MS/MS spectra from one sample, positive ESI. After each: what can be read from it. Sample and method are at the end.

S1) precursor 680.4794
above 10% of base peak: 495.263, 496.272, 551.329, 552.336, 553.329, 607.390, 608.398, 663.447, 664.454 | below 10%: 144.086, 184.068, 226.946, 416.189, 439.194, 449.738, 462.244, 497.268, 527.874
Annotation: Tentative composition C42H67NO4P+. Likely class: Organic phosphoric acids and derivatives. Retention 8.2 min.
Assigned peaks: m/z 495.263 C30H40O4P+; m/z 551.329 C34H48O4P+; m/z 607.390 C38H56O4P+ (loss of C4H11N); m/z 663.447 C42H64O4P+ (loss of NH3)

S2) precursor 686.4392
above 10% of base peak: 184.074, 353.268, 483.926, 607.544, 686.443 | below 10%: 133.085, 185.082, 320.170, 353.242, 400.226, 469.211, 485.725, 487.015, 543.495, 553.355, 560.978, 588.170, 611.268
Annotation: Tentatively the lipid PS 30:2 (C36H66NO10P, [M+H-H2O]+). Retention 8.3 min.

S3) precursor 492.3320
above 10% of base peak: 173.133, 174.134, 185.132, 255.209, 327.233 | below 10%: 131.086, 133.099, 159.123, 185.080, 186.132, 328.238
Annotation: Ion C28H46NO6+, likely [M+NH4]+ of C28H42O6; structure open. Likely class: Prenol lipids. Retention 8.3 min.
Candidates for C28H42O6 [M+NH4]+, with the chance of each: CC(=O)OCCOCCOCCOC(=O)C1(C)CCCC2(C)c3ccc(C(C)C)cc3CCC12 (in silico) (0.16); COC(=O)CCOCCOCCOC(=O)C1(C)CCCC2(C)c3ccc(C(C)C)cc3CCC12 (in silico) (0.03); not listed (0.81)
Assigned peaks: m/z 131.086 C10H11+; m/z 173.133 C13H17+; m/z 185.132 C14H17+; m/z 255.209 C19H27+; m/z 327.233 C22H31O2+

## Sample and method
Source: Homo sapiens
Mass spectrometer: maXis
Study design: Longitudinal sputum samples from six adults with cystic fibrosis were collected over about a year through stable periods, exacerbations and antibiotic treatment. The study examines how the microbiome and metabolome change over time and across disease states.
Extract: ethyl acetate and methanol
Method: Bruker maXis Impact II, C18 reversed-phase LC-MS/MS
Material: sputum
Clinical group: cystic fibrosis
Project: Longitudinal CF Sputum Samples
Accession: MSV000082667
